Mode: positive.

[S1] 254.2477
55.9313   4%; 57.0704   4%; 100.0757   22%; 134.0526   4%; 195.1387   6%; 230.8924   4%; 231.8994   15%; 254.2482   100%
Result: Ion formula C16H32NO+; adduct and structure open. This scan alone may not settle the call. RT = 170 s

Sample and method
MS platform: Q Exactive
Run type: blank
Method: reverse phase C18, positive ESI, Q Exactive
Data set: ABX 3D Mouse Plates 1-16
Tags: 3DMouse
Accession: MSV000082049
